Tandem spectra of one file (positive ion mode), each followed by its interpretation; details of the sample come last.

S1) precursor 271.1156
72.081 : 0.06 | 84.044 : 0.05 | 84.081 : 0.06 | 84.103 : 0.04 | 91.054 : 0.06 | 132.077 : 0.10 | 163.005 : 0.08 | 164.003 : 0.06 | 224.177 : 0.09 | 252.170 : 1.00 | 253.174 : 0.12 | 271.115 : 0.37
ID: By mass alone: 91.054 C7H7+, 84.081 C5H10N+, 84.044 C4H6NO+, 72.081 C4H10N+. Elutes at 3.0 min.

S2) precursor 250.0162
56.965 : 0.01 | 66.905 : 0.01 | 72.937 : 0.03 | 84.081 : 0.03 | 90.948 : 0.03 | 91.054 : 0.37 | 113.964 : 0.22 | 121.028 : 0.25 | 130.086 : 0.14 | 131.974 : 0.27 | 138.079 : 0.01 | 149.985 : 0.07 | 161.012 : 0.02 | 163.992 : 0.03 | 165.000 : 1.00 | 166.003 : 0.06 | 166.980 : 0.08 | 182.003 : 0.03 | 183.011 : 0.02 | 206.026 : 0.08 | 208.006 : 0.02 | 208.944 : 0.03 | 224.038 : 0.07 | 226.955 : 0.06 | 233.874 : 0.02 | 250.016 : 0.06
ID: Likely iron adduct ion: FeC10H12NO3+. Confidence 0.69. Elutes at 3.0 min.

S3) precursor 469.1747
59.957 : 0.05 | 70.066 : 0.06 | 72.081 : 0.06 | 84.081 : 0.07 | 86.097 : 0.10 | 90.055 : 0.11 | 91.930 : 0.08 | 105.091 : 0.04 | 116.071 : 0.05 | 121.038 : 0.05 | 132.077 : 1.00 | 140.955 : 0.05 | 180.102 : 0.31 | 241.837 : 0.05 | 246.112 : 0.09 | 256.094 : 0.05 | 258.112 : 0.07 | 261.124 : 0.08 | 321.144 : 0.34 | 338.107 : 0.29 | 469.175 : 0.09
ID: By mass alone: 90.055 C3H8NO2+, 86.097 C5H12N+, 84.081 C5H10N+, 72.081 C4H10N+, 70.066 C4H8N+. Elutes at 3.1 min.

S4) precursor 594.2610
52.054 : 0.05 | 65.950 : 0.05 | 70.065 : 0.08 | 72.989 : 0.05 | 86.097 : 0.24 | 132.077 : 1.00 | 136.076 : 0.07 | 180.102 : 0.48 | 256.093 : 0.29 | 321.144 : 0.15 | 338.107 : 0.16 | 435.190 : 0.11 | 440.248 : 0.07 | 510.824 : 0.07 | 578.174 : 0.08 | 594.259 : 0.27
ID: By mass alone: 86.097 C5H12N+, 70.065 C4H8N+. Possible markers: 86.097 (leucine or isoleucine immonium). Elutes at 3.1 min.

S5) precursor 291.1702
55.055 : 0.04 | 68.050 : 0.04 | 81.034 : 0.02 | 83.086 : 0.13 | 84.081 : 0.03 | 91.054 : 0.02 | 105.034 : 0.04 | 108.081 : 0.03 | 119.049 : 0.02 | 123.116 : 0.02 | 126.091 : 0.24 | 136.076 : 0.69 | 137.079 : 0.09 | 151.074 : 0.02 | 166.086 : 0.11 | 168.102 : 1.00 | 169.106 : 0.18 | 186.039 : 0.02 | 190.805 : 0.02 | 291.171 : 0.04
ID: C16H23N2O3+; most likely C16H22N2O3 as [M+H]+. No structure assigned. Confidence 0.82. Elutes at 3.1 min.
Peak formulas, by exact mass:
- 291.171: C16H23N2O3+ (precursor)
- 168.102: C9H14NO2+ (loss of C7H9NO)
- 166.086: C9H12NO2+ (loss of C7H11NO)
- 136.076: C8H10NO+ (loss of C8H13NO2)
- 126.091: C7H12NO+ (loss of C9H11NO2)
- 105.034: C7H5O+ (loss of C9H18N2O2)
- 83.086: C6H11+
- 68.050: C4H6N+

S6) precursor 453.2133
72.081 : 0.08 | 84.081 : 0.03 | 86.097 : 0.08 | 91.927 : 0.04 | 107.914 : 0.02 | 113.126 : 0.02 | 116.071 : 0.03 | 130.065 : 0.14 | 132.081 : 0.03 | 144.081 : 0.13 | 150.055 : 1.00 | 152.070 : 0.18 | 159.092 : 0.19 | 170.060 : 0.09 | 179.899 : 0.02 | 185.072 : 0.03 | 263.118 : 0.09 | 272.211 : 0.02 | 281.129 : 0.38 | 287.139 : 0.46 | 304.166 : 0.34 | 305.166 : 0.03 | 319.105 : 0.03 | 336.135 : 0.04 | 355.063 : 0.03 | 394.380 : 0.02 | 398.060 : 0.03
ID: Best ion formula, uncertain: C24H29N4O5+. Confidence 0.81. Elutes at 3.1 min.
Peak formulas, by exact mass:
- 336.135: C19H18N3O3+ (loss of C5H11NO2)
- 304.166: C16H22N3O3+ (loss of C8H7NO2)
- 287.139: C16H19N2O3+ (loss of C8H10N2O2)
- 281.129: C17H17N2O2+ (loss of C7H12N2O3)
- 263.118: C17H15N2O+ (loss of C7H14N2O4)
- 170.060: C11H8NO+
- 159.092: C10H11N2+
- 152.070: C8H10NO2+
- 150.055: C8H8NO2+
- 144.081: C10H10N+
- 130.065: C9H8N+
- 86.097: C5H12N+
- 72.081: C4H10N+

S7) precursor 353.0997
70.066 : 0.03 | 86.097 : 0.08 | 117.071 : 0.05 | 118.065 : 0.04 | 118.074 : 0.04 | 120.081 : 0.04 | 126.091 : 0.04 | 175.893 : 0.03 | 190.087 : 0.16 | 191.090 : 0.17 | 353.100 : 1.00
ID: By mass alone: 120.081 C8H10N+, 118.065 C8H8N+, 117.071 C9H9+, 86.097 C5H12N+, 70.066 C4H8N+. Possible markers: 120.081 (phenylalanine immonium), 86.097 (leucine or isoleucine immonium), 70.066 (proline immonium). Elutes at 3.2 min.

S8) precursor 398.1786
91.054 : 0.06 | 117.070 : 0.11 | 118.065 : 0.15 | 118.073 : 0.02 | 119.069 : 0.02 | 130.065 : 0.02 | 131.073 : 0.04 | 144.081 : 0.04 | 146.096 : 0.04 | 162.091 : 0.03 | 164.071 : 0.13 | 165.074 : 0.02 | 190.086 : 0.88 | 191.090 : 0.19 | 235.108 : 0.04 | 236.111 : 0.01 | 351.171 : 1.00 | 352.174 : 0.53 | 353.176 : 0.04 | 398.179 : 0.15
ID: [M+H]+ of C22H24N2O5; probably Benazeprilat, O=C(O)CN1C(=O)C(NC(CCc2ccccc2)C(=O)O)CCc2ccccc21 or a near isomer. Likely class: Carboxylic acids and derivatives. What was isolated is the M+1 isotope of that ion. Confidence 0.81. Elutes at 3.2 min.

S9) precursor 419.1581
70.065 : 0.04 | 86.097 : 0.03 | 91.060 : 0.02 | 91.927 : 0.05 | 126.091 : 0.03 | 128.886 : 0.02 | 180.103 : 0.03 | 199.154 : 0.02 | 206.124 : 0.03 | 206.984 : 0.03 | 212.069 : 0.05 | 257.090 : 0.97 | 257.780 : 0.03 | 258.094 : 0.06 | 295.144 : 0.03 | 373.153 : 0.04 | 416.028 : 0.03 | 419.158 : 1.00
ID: [M+Na]+ of C22H24N2O5; probably Benazeprilat, O=C(O)CN1C(=O)C(NC(CCc2ccccc2)C(=O)O)CCc2ccccc21 or a near isomer. Likely class: Carboxylic acids and derivatives. Confidence 0.86. Elutes at 3.2 min.
Peak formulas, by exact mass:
- 419.158: C22H24N2NaO5+ (precursor)
- 257.090: C12H14N2NaO3+ (loss of C10H10O2)
- 212.069: C11H11NNaO2+
- 70.065: C4H8N+
Structure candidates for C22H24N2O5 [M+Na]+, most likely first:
- 0.86 Benazeprilat, O=C(O)CN1C(=O)C(NC(CCc2ccccc2)C(=O)O)CCc2ccccc21
- 0.14 not listed

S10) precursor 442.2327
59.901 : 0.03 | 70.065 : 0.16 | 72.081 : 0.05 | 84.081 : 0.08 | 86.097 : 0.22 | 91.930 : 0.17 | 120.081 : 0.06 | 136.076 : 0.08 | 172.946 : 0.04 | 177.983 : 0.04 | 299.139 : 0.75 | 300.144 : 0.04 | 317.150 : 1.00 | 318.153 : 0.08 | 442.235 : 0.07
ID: Best ion formula, uncertain: C24H32N3O5+. A better scan would help confirm this. Confidence 0.65. Elutes at 3.2 min.
Peak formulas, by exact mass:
- 442.235: C24H32N3O5+ (precursor)
- 317.150: C17H21N2O4+ (loss of C7H11NO)
- 299.139: C17H19N2O3+ (loss of C7H13NO2)
- 136.076: C8H10NO+
- 120.081: C8H10N+
- 86.097: C5H12N+
- 84.081: C5H10N+
- 72.081: C4H10N+
- 70.065: C4H8N+

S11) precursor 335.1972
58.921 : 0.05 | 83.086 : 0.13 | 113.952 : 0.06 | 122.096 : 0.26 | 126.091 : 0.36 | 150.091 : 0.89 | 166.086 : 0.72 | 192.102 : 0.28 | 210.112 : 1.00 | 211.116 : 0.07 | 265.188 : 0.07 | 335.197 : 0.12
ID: Best ion formula, uncertain: C18H27N2O4+. Confidence 0.50. Elutes at 3.2 min.
Peak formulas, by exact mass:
- 335.197: C18H27N2O4+ (precursor)
- 210.112: C11H16NO3+ (loss of C7H11NO)
- 192.102: C11H14NO2+ (loss of C7H13NO2)
- 166.086: C9H12NO2+ (loss of C9H15NO2)
- 150.091: C9H12NO+ (loss of C9H15NO3)
- 126.091: C7H12NO+
- 122.096: C8H12N+
- 83.086: C6H11+

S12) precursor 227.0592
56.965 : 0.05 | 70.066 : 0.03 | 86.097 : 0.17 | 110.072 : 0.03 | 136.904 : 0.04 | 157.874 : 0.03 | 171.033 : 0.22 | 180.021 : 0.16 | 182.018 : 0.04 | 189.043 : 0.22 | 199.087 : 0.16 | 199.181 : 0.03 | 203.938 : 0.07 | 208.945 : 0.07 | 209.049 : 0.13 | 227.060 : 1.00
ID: Precursor loses H2O to 209.049. By mass alone: 70.066 C4H8N+. Elutes at 3.3 min.

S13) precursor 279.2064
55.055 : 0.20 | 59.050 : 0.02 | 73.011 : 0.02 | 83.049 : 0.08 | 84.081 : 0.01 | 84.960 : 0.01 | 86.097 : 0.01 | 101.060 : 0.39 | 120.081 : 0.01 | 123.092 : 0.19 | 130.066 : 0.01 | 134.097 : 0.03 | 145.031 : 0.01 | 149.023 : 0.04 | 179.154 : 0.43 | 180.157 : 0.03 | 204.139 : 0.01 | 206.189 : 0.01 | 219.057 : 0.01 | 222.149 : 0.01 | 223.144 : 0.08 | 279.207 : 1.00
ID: Best ion formula, uncertain: C16H27N2O2+. Confidence 0.87. Elutes at 3.3 min.
Peak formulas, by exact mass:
- 279.207: C16H27N2O2+ (precursor)
- 223.144: C12H19N2O2+ (loss of C4H8)
- 179.154: C11H19N2+ (loss of C5H8O2)
- 134.097: C9H12N+ (loss of C7H15NO2)
- 123.092: C7H11N2+ (loss of C9H16O2)
- 101.060: C5H9O2+ (loss of C11H18N2)
- 83.049: C5H7O+ (loss of C11H20N2O)
- 59.050: C3H7O+
- 55.055: C4H7+

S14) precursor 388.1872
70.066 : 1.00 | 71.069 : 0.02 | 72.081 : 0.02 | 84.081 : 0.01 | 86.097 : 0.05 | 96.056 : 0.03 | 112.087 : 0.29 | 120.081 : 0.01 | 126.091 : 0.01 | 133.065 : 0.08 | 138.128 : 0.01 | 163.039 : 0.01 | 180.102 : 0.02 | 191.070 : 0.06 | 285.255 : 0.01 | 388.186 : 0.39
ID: Tentative formulas, best first: C20H26N3O5+ (score 0.51, explains 93%). Top candidate: [M+H]+ of C20H25N3O5. Assuming C20H26N3O5+: fragments: 191.070 C11H11O3+, 133.065 C9H9O+, 112.087 C5H10N3+, 86.097 C5H12N+, 70.066 C4H8N+. Elutes at 3.3 min.

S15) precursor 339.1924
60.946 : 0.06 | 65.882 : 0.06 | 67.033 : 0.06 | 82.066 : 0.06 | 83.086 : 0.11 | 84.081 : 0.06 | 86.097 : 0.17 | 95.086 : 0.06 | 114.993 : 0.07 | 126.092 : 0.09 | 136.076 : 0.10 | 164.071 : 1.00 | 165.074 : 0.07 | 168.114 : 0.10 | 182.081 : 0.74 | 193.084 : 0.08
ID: By mass alone: 136.076 C8H10NO+, 126.092 C7H12NO+, 95.086 C7H11+, 86.097 C5H12N+, 84.081 C5H10N+, 83.086 C6H11+. Possible markers: 86.097 (leucine or isoleucine immonium). Elutes at 3.3 min.

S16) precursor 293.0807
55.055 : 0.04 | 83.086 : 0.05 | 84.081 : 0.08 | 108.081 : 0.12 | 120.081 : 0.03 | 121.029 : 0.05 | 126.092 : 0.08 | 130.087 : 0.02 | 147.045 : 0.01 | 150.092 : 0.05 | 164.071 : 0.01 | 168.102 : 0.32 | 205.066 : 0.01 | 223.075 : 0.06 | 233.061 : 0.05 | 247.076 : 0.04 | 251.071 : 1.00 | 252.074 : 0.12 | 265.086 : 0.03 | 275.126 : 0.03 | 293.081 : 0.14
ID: C18H13O4+; most likely C18H12O4 as [M+H]+. No structure assigned. Confidence 0.80. Elutes at 3.3 min.
Peak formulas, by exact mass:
- 293.081: C18H13O4+ (precursor)
- 251.071: C16H11O3+ (loss of C2H2O)
- 247.076: C17H11O2+ (loss of CH2O2)
- 233.061: C16H9O2+ (loss of C2H4O2)
- 223.075: C15H11O2+ (loss of C3H2O2)
- 121.029: C7H5O2+ (loss of C11H8O2)

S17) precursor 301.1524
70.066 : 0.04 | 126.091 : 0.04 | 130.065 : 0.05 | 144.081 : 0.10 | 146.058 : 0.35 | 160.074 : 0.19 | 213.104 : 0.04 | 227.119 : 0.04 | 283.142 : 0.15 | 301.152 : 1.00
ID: Best ion formula, uncertain: C15H22N2NaO3+. Confidence 0.77. Elutes at 3.4 min.
Peak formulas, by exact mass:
- 301.152: C15H22N2NaO3+ (precursor)
- 283.142: C15H20N2NaO2+ (loss of H2O)
- 227.119: C14H15N2O+ (loss of CH7NaO2)
- 160.074: C8H11NNaO+ (loss of C7H11NO2)
- 146.058: C7H9NNaO+ (loss of C8H13NO2)
- 144.081: C10H10N+ (loss of C5H12NNaO3)
- 130.065: C9H8N+ (loss of C6H14NNaO3)
- 126.091: C7H12NO+ (loss of C8H10NNaO2)
- 70.066: C4H8N+

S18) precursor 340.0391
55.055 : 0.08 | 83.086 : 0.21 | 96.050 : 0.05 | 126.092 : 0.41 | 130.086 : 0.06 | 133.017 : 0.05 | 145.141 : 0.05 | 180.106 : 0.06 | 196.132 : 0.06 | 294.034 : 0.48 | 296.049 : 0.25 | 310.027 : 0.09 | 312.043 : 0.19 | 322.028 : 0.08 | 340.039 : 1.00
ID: Precursor loses H2O to 322.028, CO2 to 296.049, CH2O2 to 294.034. By mass alone: 126.092 C7H12NO+, 83.086 C6H11+, 55.055 C4H7+. Elutes at 3.4 min.

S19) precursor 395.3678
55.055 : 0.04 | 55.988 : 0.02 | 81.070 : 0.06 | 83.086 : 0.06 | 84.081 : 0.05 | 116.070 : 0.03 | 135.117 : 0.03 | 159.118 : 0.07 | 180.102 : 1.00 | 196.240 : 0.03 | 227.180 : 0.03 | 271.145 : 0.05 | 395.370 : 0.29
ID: By mass alone: 159.118 C12H15+, 83.086 C6H11+, 81.070 C6H9+. Elutes at 3.4 min.

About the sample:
Species: Homo sapiens
Instrument: Q Exactive
Sample: material: feces; method: C18 RP-UHPLC Q Exactive positive
Title: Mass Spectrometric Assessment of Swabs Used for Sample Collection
Keywords: Swab, metabolomics, GNPS, feces
